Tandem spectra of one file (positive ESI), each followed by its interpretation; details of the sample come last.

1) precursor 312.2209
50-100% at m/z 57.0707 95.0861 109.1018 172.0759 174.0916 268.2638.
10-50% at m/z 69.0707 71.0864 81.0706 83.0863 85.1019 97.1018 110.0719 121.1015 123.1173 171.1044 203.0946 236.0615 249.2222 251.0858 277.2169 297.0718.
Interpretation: Small ions: 123.1173 C9H15+, 121.1015 C9H13+, 110.0719 C5H8N3+, 109.1018 C8H13+, 97.1018 C7H13+, 95.0861 C7H11+, 85.1019 C6H13+, 83.0863 C6H11+, 81.0706 C6H9+, 71.0864 C5H11+, 69.0707 C5H9+, 57.0707 C4H9+. It comes off at 30.8 min.

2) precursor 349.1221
50-100% at m/z 70.0660 [C4H8N+] 147.0806 [C10H11O+] 170.0967 172.0760 [C11H10NO+] 174.0917.
10-50% at m/z 57.0707 [C4H9+] 88.0222 [C3H6NS+] 114.0918 [C6H12NO+] 119.0860 [C9H11+] 146.0967 [C10H12N+] 156.1383 157.0891 [C11H11N+•] 171.1044 175.0759 [C11H11O2+] 186.0916 [C12H12NO+] 202.0864 [C12H12NO2+] 203.0944 [C12H13NO2+•] 234.0588 [C12H12NO2S+] 252.0693 [C12H14NO3S+ (loss of C5H7NO)] 253.1225 [C17H17O2+ (loss of H4N2O2S)] 303.1167 [C16H19N2O2S+ (loss of CH2O2)] 349.1232 [C17H21N2O4S+ precursor].
Interpretation: [M+H]+ of C17H20N2O4S; best candidate, uncertain: CN(C)c1cccc2c(S(=O)(=O)N3CCCC3C(=O)O)cccc12. It comes off at 30.8 min.
Chance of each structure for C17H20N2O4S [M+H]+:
  CN(C)c1cccc2c(S(=O)(=O)N3CCCC3C(=O)O)cccc12 54%
  something else 46%

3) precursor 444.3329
50-100% at m/z 57.0708 [C4H9+] 89.0604 121.0653 [C8H9O+] 133.0863.
10-50% at m/z 83.0864 [C6H11+] 165.0915 [C10H13O2+] 199.0731 209.1177 [C12H17O3+] 233.1909 [C16H25O+] 277.2165 315.1806 [C16H27O6+].
0-10% at m/z 55.0551 [C4H7+] 59.0500 [C3H7O+] 91.0579 97.0654 [C6H9O+] 101.0967 [C6H13O+] 123.0808 [C8H11O+] 147.0809 [C10H11O+] 174.0919 177.1124 299.1619 359.0290.
Interpretation: Tentatively CC(C)(C)CC(C)(C)c1ccc(OCCOCCOCCOCCOCCO)cc1 or a related isomer (C24H42O6, [M+NH4]+). It comes off at 30.8 min.
Chance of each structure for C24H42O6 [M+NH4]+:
  CC(C)(C)CC(C)(C)c1ccc(OCCOCCOCCOCCOCCO)cc1 43%
  something else 57%

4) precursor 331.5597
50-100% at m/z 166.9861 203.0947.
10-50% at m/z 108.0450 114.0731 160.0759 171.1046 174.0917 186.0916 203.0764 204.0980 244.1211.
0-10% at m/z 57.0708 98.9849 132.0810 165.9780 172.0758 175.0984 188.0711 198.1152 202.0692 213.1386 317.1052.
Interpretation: Small ions: 108.0450 C6H6NO+, 57.0708 C4H9+. It comes off at 30.8 min.

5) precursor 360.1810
50-100% at m/z 163.0757 [C10H11O2+].
10-50% at m/z 57.0708 [C4H9+] 91.0547 [C7H7+] 105.0340 [C7H5O+] 121.0653 [C8H9O+] 268.3005.
0-10% at m/z 58.0659 69.0706 [C5H9+] 81.0706 [C6H9+] 89.0604 95.0863 [C7H11+] 97.1020 109.1016 [C8H13+] 116.0534 119.0861 [C9H11+] 123.1172 [C9H15+] 164.0793 172.1160 174.0920 203.0945 303.1512 319.1483.
Interpretation: [M+NH4]+ of C20H22O5; probably Di(propylene glycol) dibenzoate, CC(COCC(C)OC(=O)c1ccccc1)OC(=O)c1ccccc1 or a near isomer. It comes off at 30.8 min.
Chance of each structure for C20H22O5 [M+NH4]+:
  Di(propylene glycol) dibenzoate, CC(COCC(C)OC(=O)c1ccccc1)OC(=O)c1ccccc1 50%
  2-(2-benzoyloxypropoxy)propyl benzoate, CC(COC(=O)c1ccccc1)OCC(C)OC(=O)c1ccccc1 11%
  COc1ccc(C(OC(c2ccc(OC)cc2)C2CO2)C2CO2)cc1 5%
  something else 34%

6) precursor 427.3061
50-100% at m/z 57.0708 [C4H9+] 89.0604 121.0653 [C8H9O+] 311.2951 [C20H39O2+] 324.3264.
10-50% at m/z 71.0864 [C5H11+] 85.0292 [C4H5O2+] 95.0861 [C7H11+] 109.1014 [C8H13+] 123.0808 [C8H11O+] 133.0863 147.0810 [C10H11O+] 165.0914 [C10H13O2+] 174.0918 233.1904 [C16H25O+] 277.2164.
0-10% at m/z 97.0651 [C6H9O+] 98.9847 101.0603 [C5H9O2+] 119.0858 [C9H11+] 121.1012 [C9H13+] 325.3296.
Interpretation: [M+H]+ of C24H42O6; best candidate, uncertain: CC(C)(C)CC(C)(C)c1ccc(OCCOCCOCCOCCOCCO)cc1. It comes off at 30.8 min.
Chance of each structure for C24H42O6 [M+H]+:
  CC(C)(C)CC(C)(C)c1ccc(OCCOCCOCCOCCOCCO)cc1 53%
  CCCCCC(C)(C)c1ccc(OCCOCCOCCOCCOCCO)cc1 3%
  something else 44%

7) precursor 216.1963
50-100% at m/z 155.0706 163.1484 [C12H19+ (loss of 2 H2O + NH3)] 173.0813.
10-50% at m/z 57.0707 [C4H9+] 69.0707 [C5H9+] 71.0863 [C5H11+] 81.0705 [C6H9+] 83.0863 [C6H11+] 89.0603 95.0862 [C7H11+] 101.0603 [C5H9O2+] 107.0860 [C8H11+] 109.1016 [C8H13+] 111.0445 111.0810 [C7H11O+] 111.1173 [C8H15+] 127.1123 [C8H15O+ (loss of C4H11NO)] 128.9511 129.0551 142.9967 181.1591 [C12H21O+ (loss of H2O + NH3)] 199.0966.
Interpretation: Likely formula C12H22O2 ([M+NH4]+, ion C12H26NO2+). It comes off at 30.8 min.
Chance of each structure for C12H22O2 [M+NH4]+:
  gamma-Dodecalactone, CCCCCCCCC1CCC(=O)O1 6%
  5-heptyl-3-methyloxolan-2-one, CCCCCCCC1CC(C)C(=O)O1 5%
  10-Methylundecan-4-olide, CC(C)CCCCCC1CCC(=O)O1 3%
  something else 86%

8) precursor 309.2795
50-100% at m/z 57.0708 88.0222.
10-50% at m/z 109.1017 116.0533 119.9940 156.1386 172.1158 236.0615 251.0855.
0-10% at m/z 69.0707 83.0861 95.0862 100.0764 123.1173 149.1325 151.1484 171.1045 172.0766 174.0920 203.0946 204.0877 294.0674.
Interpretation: Likely formula C20H36O2 ([M+H]+, ion C20H37O2+). Some main peaks are unassigned, so the spectrum may be mixed. It comes off at 30.8 min.

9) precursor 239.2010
50-100% at m/z 57.0708 [C4H9+] 91.0545 [C7H7+] 95.0862 [C7H11+] 119.0860 [C9H11+].
10-50% at m/z 67.0550 [C5H7+] 69.0707 [C5H9+] 71.0864 [C5H11+] 72.0452 81.0706 [C6H9+] 83.0862 [C6H11+] 97.1019 [C7H13+] 105.0341 107.0860 [C8H11+] 109.1017 [C8H13+] 121.1018 [C9H13+] 123.0808 [C8H11O+] 123.1173 [C9H15+] 133.1014 163.1488 [C12H19+ (loss of C3H8O2)] 165.0549 221.0696 222.0408.
Interpretation: Likely formula C15H26O2 ([M+H]+, ion C15H27O2+). It comes off at 30.8 min.

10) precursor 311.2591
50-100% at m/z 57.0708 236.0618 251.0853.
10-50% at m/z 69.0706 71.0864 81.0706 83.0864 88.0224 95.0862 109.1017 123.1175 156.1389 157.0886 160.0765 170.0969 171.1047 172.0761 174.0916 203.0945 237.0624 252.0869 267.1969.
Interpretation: Best ion formula, uncertain: C19H35O3+. Some main peaks are unassigned, so the spectrum may be mixed. It comes off at 30.8 min.

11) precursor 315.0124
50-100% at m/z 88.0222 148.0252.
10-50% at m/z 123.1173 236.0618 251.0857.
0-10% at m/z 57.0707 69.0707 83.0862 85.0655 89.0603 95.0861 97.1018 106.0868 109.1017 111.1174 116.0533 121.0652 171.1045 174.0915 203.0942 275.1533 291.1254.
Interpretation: Small ions: 111.1174 C8H15+, 109.1017 C8H13+, 106.0868 C4H12NO2+, 97.1018 C7H13+, 95.0861 C7H11+, 89.0603 C4H9O2+, 85.0655 C5H9O+, 83.0862 C6H11+, 69.0707 C5H9+, 57.0707 C4H9+. It comes off at 30.8 min.

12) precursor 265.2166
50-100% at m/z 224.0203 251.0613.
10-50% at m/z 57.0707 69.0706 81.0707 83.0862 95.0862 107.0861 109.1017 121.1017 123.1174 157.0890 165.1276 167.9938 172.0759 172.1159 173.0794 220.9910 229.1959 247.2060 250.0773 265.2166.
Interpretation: The ion is C17H29O2+. It comes off at 30.8 min.

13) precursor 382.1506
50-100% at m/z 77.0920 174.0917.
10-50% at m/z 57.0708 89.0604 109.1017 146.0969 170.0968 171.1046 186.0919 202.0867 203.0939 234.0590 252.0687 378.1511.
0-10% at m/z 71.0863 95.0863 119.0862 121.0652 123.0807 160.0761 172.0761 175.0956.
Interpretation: Precursor loses C6H12O6 to 202.0867. Small ions: 146.0969 C10H12N+, 121.0652 C8H9O+, 119.0862 C9H11+, 109.1017 C8H13+, 95.0863 C7H11+, 89.0604 C4H9O2+, 71.0863 C5H11+, 57.0708 C4H9+. It comes off at 30.8 min.

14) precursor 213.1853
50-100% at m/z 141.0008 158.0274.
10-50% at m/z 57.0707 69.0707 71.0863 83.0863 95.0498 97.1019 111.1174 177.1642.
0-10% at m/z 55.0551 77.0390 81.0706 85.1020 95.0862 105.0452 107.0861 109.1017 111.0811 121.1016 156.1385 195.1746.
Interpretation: Likely formula C13H24O2 ([M+H]+, ion C13H25O2+). Some main peaks are unassigned, so the spectrum may be mixed. It comes off at 30.8 min.

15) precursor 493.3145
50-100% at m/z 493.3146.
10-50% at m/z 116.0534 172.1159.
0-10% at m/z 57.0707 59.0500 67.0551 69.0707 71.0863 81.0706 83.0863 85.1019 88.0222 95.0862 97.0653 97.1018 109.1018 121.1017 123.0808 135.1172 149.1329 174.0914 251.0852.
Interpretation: Small ions: 149.1329 C11H17+, 135.1172 C10H15+, 123.0808 C8H11O+, 121.1017 C9H13+, 109.1018 C8H13+, 97.1018 C7H13+, 97.0653 C6H9O+, 95.0862 C7H11+, 85.1019 C6H13+, 83.0863 C6H11+, 81.0706 C6H9+, 71.0863 C5H11+, 69.0707 C5H9+, 67.0551 C5H7+, 59.0500 C3H7O+, 57.0707 C4H9+. It comes off at 30.8 min.

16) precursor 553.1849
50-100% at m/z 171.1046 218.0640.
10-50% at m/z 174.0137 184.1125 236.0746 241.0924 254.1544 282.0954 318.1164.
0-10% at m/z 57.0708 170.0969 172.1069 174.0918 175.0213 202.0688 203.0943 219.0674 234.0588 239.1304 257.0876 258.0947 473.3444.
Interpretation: Small ions: 57.0708 C4H9+. It comes off at 30.8 min.

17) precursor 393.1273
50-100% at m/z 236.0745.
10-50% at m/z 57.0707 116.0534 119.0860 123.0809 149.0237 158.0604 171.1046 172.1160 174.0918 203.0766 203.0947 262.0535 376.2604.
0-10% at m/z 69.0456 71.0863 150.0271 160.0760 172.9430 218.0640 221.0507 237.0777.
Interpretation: Small ions: 123.0809 C8H11O+, 119.0860 C9H11+, 71.0863 C5H11+, 69.0456 C3H5N2+, 57.0707 C4H9+. It comes off at 30.9 min.

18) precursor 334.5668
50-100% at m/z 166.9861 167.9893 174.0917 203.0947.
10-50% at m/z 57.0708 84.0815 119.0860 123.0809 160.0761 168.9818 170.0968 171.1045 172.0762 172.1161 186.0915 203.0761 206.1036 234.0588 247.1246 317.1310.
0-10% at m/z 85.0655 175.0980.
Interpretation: Small ions: 123.0809 C8H11O+, 119.0860 C9H11+, 85.0655 C5H9O+, 84.0815 C5H10N+, 57.0708 C4H9+. It comes off at 30.9 min.

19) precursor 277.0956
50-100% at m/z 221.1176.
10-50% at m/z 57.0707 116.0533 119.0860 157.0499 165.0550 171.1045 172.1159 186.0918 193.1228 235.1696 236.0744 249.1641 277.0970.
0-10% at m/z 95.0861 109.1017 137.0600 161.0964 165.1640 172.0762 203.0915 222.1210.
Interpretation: Small ions: 119.0860 C9H11+, 109.1017 C8H13+, 95.0861 C7H11+, 57.0707 C4H9+. It comes off at 30.9 min.

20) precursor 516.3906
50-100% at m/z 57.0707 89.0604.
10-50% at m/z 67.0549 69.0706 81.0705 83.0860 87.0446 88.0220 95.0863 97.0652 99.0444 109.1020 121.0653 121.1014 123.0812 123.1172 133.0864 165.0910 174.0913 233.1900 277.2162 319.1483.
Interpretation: Tentative formulas, best first: C28H54NO7+ (score 0.52, explains 78%). If C28H54NO7+: fragments: 165.0910 C10H13O2+, 123.1172 C9H15+, 123.0812 C8H11O+, 121.1014 C9H13+, 121.0653 C8H9O+, 109.1020 C8H13+, 99.0444 C5H7O2+, 97.0652 C6H9O+, 95.0863 C7H11+, 87.0446 C4H7O2+, 83.0860 C6H11+, 81.0705 C6H9+, 69.0706 C5H9+, 67.0549 C5H7+, 57.0707 C4H9+. It comes off at 30.9 min.

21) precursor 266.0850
50-100% at m/z 224.0203 251.0611 266.0848 [C13H16NO3S+ precursor].
10-50% at m/z 57.0707 [C4H9+] 69.0707 [C5H9+] 71.0863 [C5H11+] 81.0706 [C6H9+] 83.0862 [C6H11+] 85.0655 [C5H9O+] 95.0862 [C7H11+] 97.1019 [C7H13+] 107.0861 [C8H11+] 109.1017 [C8H13+] 111.1173 119.0860 [C9H11+] 121.1017 [C9H13+] 123.1172 135.1171 [C10H15+] 157.0892 [C11H11N+•] 167.9941 250.0776.
0-10% at m/z 220.9903.
Interpretation: Best ion formula, uncertain: C13H16NO3S+. The call may need more than this one scan. It comes off at 30.9 min.

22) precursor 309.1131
50-100% at m/z 57.0707 [C4H9+] 116.0533 [C5H10NS+].
10-50% at m/z 88.0222 [C3H6NS+] 109.1015 [C8H13+] 119.9941 [C3H6NS2+] 156.1387 [C9H18NO+] 172.1158 [C9H18NS+] 204.0877 [C9H18NS2+] 236.0614 [C9H18NS3+ (loss of C3H7NO)] 263.1437.
0-10% at m/z 55.0551 [C4H7+] 59.9912 [CH2NS+] 69.0707 [C5H9+] 89.0427 [C4H9S+] 95.0861 [C7H11+] 100.0763 [C5H10NO+] 123.1175 [C9H15+] 172.0763 174.0919 251.0848 281.1551 294.0678.
Interpretation: Best ion formula, uncertain: C12H25N2OS3+. It comes off at 30.9 min.

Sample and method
Source given for the study: environmental samples
Study design: MetFish uses in situ chemical derivatization and extraction to profile exo-metabolites in hypersaline samples. Fluids from a hydraulically fractured well were sampled at several time points and derivatized for carbonyl, carboxylic acid or hydroxyl groups.
Sample metadata: method: amino acid targeted analysis; material: fracking fluid
Title: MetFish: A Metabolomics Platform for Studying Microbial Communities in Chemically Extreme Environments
